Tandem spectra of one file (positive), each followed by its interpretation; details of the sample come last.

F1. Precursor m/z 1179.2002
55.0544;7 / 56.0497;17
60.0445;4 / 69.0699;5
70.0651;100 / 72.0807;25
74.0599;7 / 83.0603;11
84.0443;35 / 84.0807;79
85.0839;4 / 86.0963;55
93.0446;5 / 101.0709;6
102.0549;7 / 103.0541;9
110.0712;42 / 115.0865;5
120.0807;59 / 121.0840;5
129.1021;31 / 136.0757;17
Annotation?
Fragments with one fitting formula: 136.0757 C8H10NO+, 129.1021 C6H13N2O+, 120.0807 C8H10N+, 110.0712 C5H8N3+, 103.0541 C8H7+, 102.0549 C4H8NO2+, 101.0709 C4H9N2O+, 93.0446 C5H5N2+, 86.0963 C5H12N+, 84.0807 C5H10N+, 84.0443 C4H6NO+, 83.0603 C4H7N2+, 74.0599 C3H8NO+, 72.0807 C4H10N+, 70.0651 C4H8N+, 56.0497 C3H6N+, 55.0544 C4H7+. Commonly read as 136.0757 (tyrosine immonium), 120.0807 (phenylalanine immonium), 110.0712 (histidine immonium), though other structures fit. Elutes at 4.7 min.

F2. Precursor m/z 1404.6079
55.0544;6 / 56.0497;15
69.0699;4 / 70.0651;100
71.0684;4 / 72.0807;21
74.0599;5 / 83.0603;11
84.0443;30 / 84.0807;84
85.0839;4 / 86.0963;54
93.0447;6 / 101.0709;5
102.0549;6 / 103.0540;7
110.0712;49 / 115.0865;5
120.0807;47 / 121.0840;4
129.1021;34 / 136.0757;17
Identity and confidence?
Fragments with one fitting formula: 136.0757 C8H10NO+, 129.1021 C6H13N2O+, 120.0807 C8H10N+, 110.0712 C5H8N3+, 103.0540 C8H7+, 102.0549 C4H8NO2+, 101.0709 C4H9N2O+, 93.0447 C5H5N2+, 86.0963 C5H12N+, 84.0807 C5H10N+, 84.0443 C4H6NO+, 83.0603 C4H7N2+, 74.0599 C3H8NO+, 72.0807 C4H10N+, 70.0651 C4H8N+, 56.0497 C3H6N+, 55.0544 C4H7+. Commonly read as 136.0757 (tyrosine immonium), 120.0807 (phenylalanine immonium), 110.0712 (histidine immonium), though other structures fit. Elutes at 4.8 min.

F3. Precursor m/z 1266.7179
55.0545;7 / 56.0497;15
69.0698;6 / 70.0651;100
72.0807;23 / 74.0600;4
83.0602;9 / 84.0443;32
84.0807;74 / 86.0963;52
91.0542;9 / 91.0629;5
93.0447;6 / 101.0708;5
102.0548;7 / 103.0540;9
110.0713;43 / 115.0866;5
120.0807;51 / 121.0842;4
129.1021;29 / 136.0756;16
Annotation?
Fragments with one fitting formula: 136.0756 C8H10NO+, 129.1021 C6H13N2O+, 120.0807 C8H10N+, 110.0713 C5H8N3+, 103.0540 C8H7+, 102.0548 C4H8NO2+, 101.0708 C4H9N2O+, 93.0447 C5H5N2+, 91.0542 C7H7+, 86.0963 C5H12N+, 84.0807 C5H10N+, 84.0443 C4H6NO+, 83.0602 C4H7N2+, 72.0807 C4H10N+, 70.0651 C4H8N+, 69.0698 C5H9+, 56.0497 C3H6N+, 55.0545 C4H7+. Commonly read as 136.0756 (tyrosine immonium), 120.0807 (phenylalanine immonium), 110.0713 (histidine immonium), though other structures fit. Elutes at 4.8 min.

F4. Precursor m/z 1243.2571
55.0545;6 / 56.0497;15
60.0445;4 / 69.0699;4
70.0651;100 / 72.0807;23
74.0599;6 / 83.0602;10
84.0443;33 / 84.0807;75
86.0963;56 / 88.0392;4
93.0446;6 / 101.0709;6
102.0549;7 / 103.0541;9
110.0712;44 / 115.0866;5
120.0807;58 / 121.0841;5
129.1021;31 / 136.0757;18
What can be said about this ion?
Fragments with one fitting formula: 136.0757 C8H10NO+, 129.1021 C6H13N2O+, 120.0807 C8H10N+, 110.0712 C5H8N3+, 103.0541 C8H7+, 102.0549 C4H8NO2+, 101.0709 C4H9N2O+, 93.0446 C5H5N2+, 86.0963 C5H12N+, 84.0807 C5H10N+, 84.0443 C4H6NO+, 83.0602 C4H7N2+, 74.0599 C3H8NO+, 72.0807 C4H10N+, 70.0651 C4H8N+, 56.0497 C3H6N+, 55.0545 C4H7+. Commonly read as 136.0757 (tyrosine immonium), 120.0807 (phenylalanine immonium), 110.0712 (histidine immonium), though other structures fit. Elutes at 4.8 min.

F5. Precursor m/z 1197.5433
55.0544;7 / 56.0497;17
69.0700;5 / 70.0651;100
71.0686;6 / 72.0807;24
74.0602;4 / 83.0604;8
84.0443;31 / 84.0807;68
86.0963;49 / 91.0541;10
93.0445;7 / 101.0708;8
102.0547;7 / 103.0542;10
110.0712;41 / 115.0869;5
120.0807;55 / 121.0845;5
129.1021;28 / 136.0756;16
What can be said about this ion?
Fragments with one fitting formula: 136.0756 C8H10NO+, 129.1021 C6H13N2O+, 120.0807 C8H10N+, 110.0712 C5H8N3+, 103.0542 C8H7+, 102.0547 C4H8NO2+, 101.0708 C4H9N2O+, 93.0445 C5H5N2+, 91.0541 C7H7+, 86.0963 C5H12N+, 84.0807 C5H10N+, 84.0443 C4H6NO+, 83.0604 C4H7N2+, 72.0807 C4H10N+, 70.0651 C4H8N+, 56.0497 C3H6N+, 55.0544 C4H7+. Commonly read as 136.0756 (tyrosine immonium), 120.0807 (phenylalanine immonium), 110.0712 (histidine immonium), though other structures fit. Elutes at 4.8 min.

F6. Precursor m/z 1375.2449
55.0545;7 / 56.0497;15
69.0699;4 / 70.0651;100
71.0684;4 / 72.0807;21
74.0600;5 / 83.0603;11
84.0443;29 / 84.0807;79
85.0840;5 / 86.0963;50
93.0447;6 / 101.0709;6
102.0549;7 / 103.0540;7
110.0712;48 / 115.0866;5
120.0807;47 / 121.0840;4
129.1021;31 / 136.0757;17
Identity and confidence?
Fragments with one fitting formula: 136.0757 C8H10NO+, 129.1021 C6H13N2O+, 120.0807 C8H10N+, 110.0712 C5H8N3+, 103.0540 C8H7+, 102.0549 C4H8NO2+, 101.0709 C4H9N2O+, 93.0447 C5H5N2+, 86.0963 C5H12N+, 84.0807 C5H10N+, 84.0443 C4H6NO+, 83.0603 C4H7N2+, 74.0600 C3H8NO+, 72.0807 C4H10N+, 70.0651 C4H8N+, 56.0497 C3H6N+, 55.0545 C4H7+. Commonly read as 136.0757 (tyrosine immonium), 120.0807 (phenylalanine immonium), 110.0712 (histidine immonium), though other structures fit. Elutes at 4.8 min.

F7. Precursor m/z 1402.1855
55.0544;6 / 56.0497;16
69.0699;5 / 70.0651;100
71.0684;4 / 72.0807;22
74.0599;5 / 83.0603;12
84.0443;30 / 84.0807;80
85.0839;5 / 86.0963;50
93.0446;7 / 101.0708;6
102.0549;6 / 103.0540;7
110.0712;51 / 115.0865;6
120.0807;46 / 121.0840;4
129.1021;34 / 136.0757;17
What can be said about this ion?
Fragments with one fitting formula: 136.0757 C8H10NO+, 129.1021 C6H13N2O+, 120.0807 C8H10N+, 115.0865 C5H11N2O+, 110.0712 C5H8N3+, 103.0540 C8H7+, 102.0549 C4H8NO2+, 101.0708 C4H9N2O+, 93.0446 C5H5N2+, 86.0963 C5H12N+, 84.0807 C5H10N+, 84.0443 C4H6NO+, 83.0603 C4H7N2+, 72.0807 C4H10N+, 70.0651 C4H8N+, 56.0497 C3H6N+, 55.0544 C4H7+. Commonly read as 136.0757 (tyrosine immonium), 120.0807 (phenylalanine immonium), 110.0712 (histidine immonium), though other structures fit. Elutes at 4.7 min.

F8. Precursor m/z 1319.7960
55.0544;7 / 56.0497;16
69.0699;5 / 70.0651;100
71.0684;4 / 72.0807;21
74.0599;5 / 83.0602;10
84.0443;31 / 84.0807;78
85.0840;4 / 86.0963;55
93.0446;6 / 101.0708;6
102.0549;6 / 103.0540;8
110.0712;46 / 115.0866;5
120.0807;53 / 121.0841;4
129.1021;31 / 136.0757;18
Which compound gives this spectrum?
Fragments with one fitting formula: 136.0757 C8H10NO+, 129.1021 C6H13N2O+, 120.0807 C8H10N+, 115.0866 C5H11N2O+, 110.0712 C5H8N3+, 103.0540 C8H7+, 102.0549 C4H8NO2+, 101.0708 C4H9N2O+, 93.0446 C5H5N2+, 86.0963 C5H12N+, 84.0807 C5H10N+, 84.0443 C4H6NO+, 83.0602 C4H7N2+, 72.0807 C4H10N+, 70.0651 C4H8N+, 56.0497 C3H6N+, 55.0544 C4H7+. Commonly read as 136.0757 (tyrosine immonium), 120.0807 (phenylalanine immonium), 110.0712 (histidine immonium), though other structures fit. Elutes at 4.7 min.

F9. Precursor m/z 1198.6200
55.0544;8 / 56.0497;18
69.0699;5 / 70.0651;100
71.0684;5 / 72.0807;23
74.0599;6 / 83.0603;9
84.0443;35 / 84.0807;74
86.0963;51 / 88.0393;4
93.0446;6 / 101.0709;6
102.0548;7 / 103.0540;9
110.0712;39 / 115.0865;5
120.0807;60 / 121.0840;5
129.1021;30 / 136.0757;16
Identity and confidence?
Fragments with one fitting formula: 136.0757 C8H10NO+, 129.1021 C6H13N2O+, 120.0807 C8H10N+, 110.0712 C5H8N3+, 103.0540 C8H7+, 102.0548 C4H8NO2+, 101.0709 C4H9N2O+, 93.0446 C5H5N2+, 86.0963 C5H12N+, 84.0807 C5H10N+, 84.0443 C4H6NO+, 83.0603 C4H7N2+, 74.0599 C3H8NO+, 72.0807 C4H10N+, 70.0651 C4H8N+, 69.0699 C5H9+, 56.0497 C3H6N+, 55.0544 C4H7+. Commonly read as 136.0757 (tyrosine immonium), 120.0807 (phenylalanine immonium), 110.0712 (histidine immonium), though other structures fit. Elutes at 4.8 min.

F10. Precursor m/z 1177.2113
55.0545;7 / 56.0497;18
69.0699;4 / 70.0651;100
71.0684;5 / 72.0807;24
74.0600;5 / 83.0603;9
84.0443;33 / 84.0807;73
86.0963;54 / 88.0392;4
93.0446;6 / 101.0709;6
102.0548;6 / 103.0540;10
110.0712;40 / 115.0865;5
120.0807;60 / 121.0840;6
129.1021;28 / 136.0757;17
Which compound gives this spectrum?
Fragments with one fitting formula: 136.0757 C8H10NO+, 129.1021 C6H13N2O+, 120.0807 C8H10N+, 115.0865 C5H11N2O+, 110.0712 C5H8N3+, 103.0540 C8H7+, 102.0548 C4H8NO2+, 101.0709 C4H9N2O+, 93.0446 C5H5N2+, 86.0963 C5H12N+, 84.0807 C5H10N+, 84.0443 C4H6NO+, 83.0603 C4H7N2+, 74.0600 C3H8NO+, 72.0807 C4H10N+, 70.0651 C4H8N+, 56.0497 C3H6N+, 55.0545 C4H7+. Commonly read as 136.0757 (tyrosine immonium), 120.0807 (phenylalanine immonium), 110.0712 (histidine immonium), though other structures fit. Elutes at 4.8 min.

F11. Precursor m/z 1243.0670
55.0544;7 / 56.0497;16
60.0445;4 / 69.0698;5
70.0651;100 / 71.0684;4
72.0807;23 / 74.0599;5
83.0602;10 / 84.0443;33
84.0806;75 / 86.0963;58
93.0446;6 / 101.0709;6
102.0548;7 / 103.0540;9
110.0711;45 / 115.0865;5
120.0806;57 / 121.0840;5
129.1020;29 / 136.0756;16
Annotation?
Fragments with one fitting formula: 136.0756 C8H10NO+, 129.1020 C6H13N2O+, 120.0806 C8H10N+, 110.0711 C5H8N3+, 103.0540 C8H7+, 102.0548 C4H8NO2+, 101.0709 C4H9N2O+, 93.0446 C5H5N2+, 86.0963 C5H12N+, 84.0806 C5H10N+, 84.0443 C4H6NO+, 83.0602 C4H7N2+, 74.0599 C3H8NO+, 72.0807 C4H10N+, 70.0651 C4H8N+, 69.0698 C5H9+, 56.0497 C3H6N+, 55.0544 C4H7+. Commonly read as 136.0756 (tyrosine immonium), 120.0806 (phenylalanine immonium), 110.0711 (histidine immonium), though other structures fit. Elutes at 4.7 min.

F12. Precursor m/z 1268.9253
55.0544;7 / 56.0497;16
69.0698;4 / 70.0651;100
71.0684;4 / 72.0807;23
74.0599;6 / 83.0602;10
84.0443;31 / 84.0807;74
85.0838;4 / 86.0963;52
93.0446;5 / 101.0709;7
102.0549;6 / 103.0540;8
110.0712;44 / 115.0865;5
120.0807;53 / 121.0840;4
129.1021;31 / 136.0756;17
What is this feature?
Fragments with one fitting formula: 136.0756 C8H10NO+, 129.1021 C6H13N2O+, 120.0807 C8H10N+, 110.0712 C5H8N3+, 103.0540 C8H7+, 102.0549 C4H8NO2+, 101.0709 C4H9N2O+, 93.0446 C5H5N2+, 86.0963 C5H12N+, 84.0807 C5H10N+, 84.0443 C4H6NO+, 83.0602 C4H7N2+, 74.0599 C3H8NO+, 72.0807 C4H10N+, 70.0651 C4H8N+, 56.0497 C3H6N+, 55.0544 C4H7+. Commonly read as 136.0756 (tyrosine immonium), 120.0807 (phenylalanine immonium), 110.0712 (histidine immonium), though other structures fit. Elutes at 4.8 min.

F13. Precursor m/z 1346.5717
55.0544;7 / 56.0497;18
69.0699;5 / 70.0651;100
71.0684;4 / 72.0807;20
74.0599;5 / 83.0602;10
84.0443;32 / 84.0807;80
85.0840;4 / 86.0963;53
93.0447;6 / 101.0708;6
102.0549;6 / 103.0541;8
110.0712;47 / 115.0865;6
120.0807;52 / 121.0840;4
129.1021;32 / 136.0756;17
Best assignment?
Fragments with one fitting formula: 136.0756 C8H10NO+, 129.1021 C6H13N2O+, 120.0807 C8H10N+, 115.0865 C5H11N2O+, 110.0712 C5H8N3+, 103.0541 C8H7+, 102.0549 C4H8NO2+, 101.0708 C4H9N2O+, 93.0447 C5H5N2+, 86.0963 C5H12N+, 84.0807 C5H10N+, 84.0443 C4H6NO+, 83.0602 C4H7N2+, 74.0599 C3H8NO+, 72.0807 C4H10N+, 70.0651 C4H8N+, 56.0497 C3H6N+, 55.0544 C4H7+. Commonly read as 136.0756 (tyrosine immonium), 120.0807 (phenylalanine immonium), 110.0712 (histidine immonium), though other structures fit. Elutes at 4.8 min.

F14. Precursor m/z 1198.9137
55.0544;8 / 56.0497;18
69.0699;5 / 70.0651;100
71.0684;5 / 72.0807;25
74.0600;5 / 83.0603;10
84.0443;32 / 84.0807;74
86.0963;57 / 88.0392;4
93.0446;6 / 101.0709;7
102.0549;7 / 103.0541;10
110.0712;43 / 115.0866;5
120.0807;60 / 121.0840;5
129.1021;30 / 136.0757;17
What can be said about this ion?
Fragments with one fitting formula: 136.0757 C8H10NO+, 129.1021 C6H13N2O+, 120.0807 C8H10N+, 115.0866 C5H11N2O+, 110.0712 C5H8N3+, 103.0541 C8H7+, 102.0549 C4H8NO2+, 101.0709 C4H9N2O+, 93.0446 C5H5N2+, 86.0963 C5H12N+, 84.0807 C5H10N+, 84.0443 C4H6NO+, 83.0603 C4H7N2+, 74.0600 C3H8NO+, 72.0807 C4H10N+, 70.0651 C4H8N+, 69.0699 C5H9+, 56.0497 C3H6N+, 55.0544 C4H7+. Commonly read as 136.0757 (tyrosine immonium), 120.0807 (phenylalanine immonium), 110.0712 (histidine immonium), though other structures fit. Elutes at 4.8 min.

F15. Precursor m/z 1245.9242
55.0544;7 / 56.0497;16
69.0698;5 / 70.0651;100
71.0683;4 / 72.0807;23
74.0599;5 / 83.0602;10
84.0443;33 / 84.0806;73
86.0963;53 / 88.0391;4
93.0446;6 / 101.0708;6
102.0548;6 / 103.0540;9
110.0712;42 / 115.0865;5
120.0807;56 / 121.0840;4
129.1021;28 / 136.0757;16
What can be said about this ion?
Fragments with one fitting formula: 136.0757 C8H10NO+, 129.1021 C6H13N2O+, 120.0807 C8H10N+, 115.0865 C5H11N2O+, 110.0712 C5H8N3+, 103.0540 C8H7+, 102.0548 C4H8NO2+, 101.0708 C4H9N2O+, 93.0446 C5H5N2+, 86.0963 C5H12N+, 84.0806 C5H10N+, 84.0443 C4H6NO+, 83.0602 C4H7N2+, 74.0599 C3H8NO+, 72.0807 C4H10N+, 70.0651 C4H8N+, 69.0698 C5H9+, 56.0497 C3H6N+, 55.0544 C4H7+. Commonly read as 136.0757 (tyrosine immonium), 120.0807 (phenylalanine immonium), 110.0712 (histidine immonium), though other structures fit. Elutes at 4.7 min.

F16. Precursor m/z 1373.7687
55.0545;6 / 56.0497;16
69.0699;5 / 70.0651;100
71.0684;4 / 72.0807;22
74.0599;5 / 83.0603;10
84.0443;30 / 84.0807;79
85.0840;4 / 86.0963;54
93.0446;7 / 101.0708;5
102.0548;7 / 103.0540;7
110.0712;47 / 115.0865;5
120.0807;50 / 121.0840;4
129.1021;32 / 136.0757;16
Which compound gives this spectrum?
Fragments with one fitting formula: 136.0757 C8H10NO+, 129.1021 C6H13N2O+, 120.0807 C8H10N+, 115.0865 C5H11N2O+, 110.0712 C5H8N3+, 103.0540 C8H7+, 102.0548 C4H8NO2+, 101.0708 C4H9N2O+, 93.0446 C5H5N2+, 86.0963 C5H12N+, 84.0807 C5H10N+, 84.0443 C4H6NO+, 83.0603 C4H7N2+, 72.0807 C4H10N+, 70.0651 C4H8N+, 56.0497 C3H6N+, 55.0545 C4H7+. Commonly read as 136.0757 (tyrosine immonium), 120.0807 (phenylalanine immonium), 110.0712 (histidine immonium), though other structures fit. Elutes at 4.8 min.

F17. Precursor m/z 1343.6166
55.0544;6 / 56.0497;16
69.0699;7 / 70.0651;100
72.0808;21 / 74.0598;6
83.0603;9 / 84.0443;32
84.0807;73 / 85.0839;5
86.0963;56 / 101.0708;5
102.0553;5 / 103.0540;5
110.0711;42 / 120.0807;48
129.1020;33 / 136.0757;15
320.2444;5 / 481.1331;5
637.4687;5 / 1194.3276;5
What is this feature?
Fragments with one fitting formula: 136.0757 C8H10NO+, 129.1020 C6H13N2O+, 120.0807 C8H10N+, 110.0711 C5H8N3+, 101.0708 C4H9N2O+, 86.0963 C5H12N+, 84.0807 C5H10N+, 84.0443 C4H6NO+, 83.0603 C4H7N2+, 74.0598 C3H8NO+, 72.0808 C4H10N+, 70.0651 C4H8N+, 69.0699 C5H9+, 56.0497 C3H6N+, 55.0544 C4H7+. Commonly read as 136.0757 (tyrosine immonium), 120.0807 (phenylalanine immonium), 110.0711 (histidine immonium), though other structures fit. Elutes at 4.7 min.

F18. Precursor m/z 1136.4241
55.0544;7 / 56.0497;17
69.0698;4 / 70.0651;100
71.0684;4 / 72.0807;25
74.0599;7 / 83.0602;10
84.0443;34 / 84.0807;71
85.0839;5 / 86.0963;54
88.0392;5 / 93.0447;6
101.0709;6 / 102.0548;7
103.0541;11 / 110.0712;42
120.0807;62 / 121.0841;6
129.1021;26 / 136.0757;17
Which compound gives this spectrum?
Fragments with one fitting formula: 136.0757 C8H10NO+, 129.1021 C6H13N2O+, 120.0807 C8H10N+, 110.0712 C5H8N3+, 103.0541 C8H7+, 102.0548 C4H8NO2+, 101.0709 C4H9N2O+, 93.0447 C5H5N2+, 88.0392 C3H6NO2+, 86.0963 C5H12N+, 84.0807 C5H10N+, 84.0443 C4H6NO+, 83.0602 C4H7N2+, 74.0599 C3H8NO+, 72.0807 C4H10N+, 70.0651 C4H8N+, 56.0497 C3H6N+, 55.0544 C4H7+. Commonly read as 136.0757 (tyrosine immonium), 120.0807 (phenylalanine immonium), 110.0712 (histidine immonium), though other structures fit. Elutes at 4.7 min.

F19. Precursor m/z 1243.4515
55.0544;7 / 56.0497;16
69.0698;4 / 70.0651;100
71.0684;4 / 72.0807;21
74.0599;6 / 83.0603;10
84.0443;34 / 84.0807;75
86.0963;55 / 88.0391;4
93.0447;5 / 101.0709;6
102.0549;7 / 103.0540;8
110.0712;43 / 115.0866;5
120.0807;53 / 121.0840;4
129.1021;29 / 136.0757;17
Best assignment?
Fragments with one fitting formula: 136.0757 C8H10NO+, 129.1021 C6H13N2O+, 120.0807 C8H10N+, 115.0866 C5H11N2O+, 110.0712 C5H8N3+, 103.0540 C8H7+, 102.0549 C4H8NO2+, 101.0709 C4H9N2O+, 93.0447 C5H5N2+, 86.0963 C5H12N+, 84.0807 C5H10N+, 84.0443 C4H6NO+, 83.0603 C4H7N2+, 74.0599 C3H8NO+, 72.0807 C4H10N+, 70.0651 C4H8N+, 56.0497 C3H6N+, 55.0544 C4H7+. Commonly read as 136.0757 (tyrosine immonium), 120.0807 (phenylalanine immonium), 110.0712 (histidine immonium), though other structures fit. Elutes at 4.8 min.

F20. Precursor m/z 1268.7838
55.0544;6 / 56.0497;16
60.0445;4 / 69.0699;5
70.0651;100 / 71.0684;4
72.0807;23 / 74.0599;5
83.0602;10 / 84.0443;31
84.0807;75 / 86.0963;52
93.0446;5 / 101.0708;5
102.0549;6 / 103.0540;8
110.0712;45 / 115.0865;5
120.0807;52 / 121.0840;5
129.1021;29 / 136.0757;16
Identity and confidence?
Fragments with one fitting formula: 136.0757 C8H10NO+, 129.1021 C6H13N2O+, 120.0807 C8H10N+, 115.0865 C5H11N2O+, 110.0712 C5H8N3+, 103.0540 C8H7+, 102.0549 C4H8NO2+, 101.0708 C4H9N2O+, 93.0446 C5H5N2+, 86.0963 C5H12N+, 84.0807 C5H10N+, 84.0443 C4H6NO+, 83.0602 C4H7N2+, 72.0807 C4H10N+, 70.0651 C4H8N+, 69.0699 C5H9+, 56.0497 C3H6N+, 55.0544 C4H7+. Commonly read as 136.0757 (tyrosine immonium), 120.0807 (phenylalanine immonium), 110.0712 (histidine immonium), though other structures fit. Elutes at 4.7 min.

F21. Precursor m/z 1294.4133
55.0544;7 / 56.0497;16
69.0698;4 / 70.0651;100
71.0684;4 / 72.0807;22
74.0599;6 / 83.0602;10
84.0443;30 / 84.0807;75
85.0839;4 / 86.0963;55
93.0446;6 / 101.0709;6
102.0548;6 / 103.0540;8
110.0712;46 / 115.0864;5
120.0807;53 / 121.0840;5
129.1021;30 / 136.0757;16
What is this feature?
Fragments with one fitting formula: 136.0757 C8H10NO+, 129.1021 C6H13N2O+, 120.0807 C8H10N+, 110.0712 C5H8N3+, 103.0540 C8H7+, 102.0548 C4H8NO2+, 101.0709 C4H9N2O+, 93.0446 C5H5N2+, 86.0963 C5H12N+, 84.0807 C5H10N+, 84.0443 C4H6NO+, 83.0602 C4H7N2+, 74.0599 C3H8NO+, 72.0807 C4H10N+, 70.0651 C4H8N+, 56.0497 C3H6N+, 55.0544 C4H7+. Commonly read as 136.0757 (tyrosine immonium), 120.0807 (phenylalanine immonium), 110.0712 (histidine immonium), though other structures fit. Elutes at 4.8 min.

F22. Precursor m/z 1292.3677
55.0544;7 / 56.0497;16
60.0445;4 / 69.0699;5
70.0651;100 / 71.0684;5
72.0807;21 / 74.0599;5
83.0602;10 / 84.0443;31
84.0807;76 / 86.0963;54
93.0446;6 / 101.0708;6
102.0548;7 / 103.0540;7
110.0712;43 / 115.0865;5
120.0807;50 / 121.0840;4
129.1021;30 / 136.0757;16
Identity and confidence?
Fragments with one fitting formula: 136.0757 C8H10NO+, 129.1021 C6H13N2O+, 120.0807 C8H10N+, 110.0712 C5H8N3+, 103.0540 C8H7+, 102.0548 C4H8NO2+, 101.0708 C4H9N2O+, 93.0446 C5H5N2+, 86.0963 C5H12N+, 84.0807 C5H10N+, 84.0443 C4H6NO+, 83.0602 C4H7N2+, 74.0599 C3H8NO+, 72.0807 C4H10N+, 70.0651 C4H8N+, 69.0699 C5H9+, 56.0497 C3H6N+, 55.0544 C4H7+. Commonly read as 136.0757 (tyrosine immonium), 120.0807 (phenylalanine immonium), 110.0712 (histidine immonium), though other structures fit. Elutes at 4.8 min.

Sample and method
Sample origin: Mus musculus
Mass spectrometer: Q Exactive
Study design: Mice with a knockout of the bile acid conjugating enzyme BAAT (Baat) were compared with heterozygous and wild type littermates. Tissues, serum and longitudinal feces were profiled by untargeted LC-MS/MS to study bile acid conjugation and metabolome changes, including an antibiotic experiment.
Material: blood serum
Extract: 70% methanol
Dataset: BAAT knockout mouse metabolome
Repository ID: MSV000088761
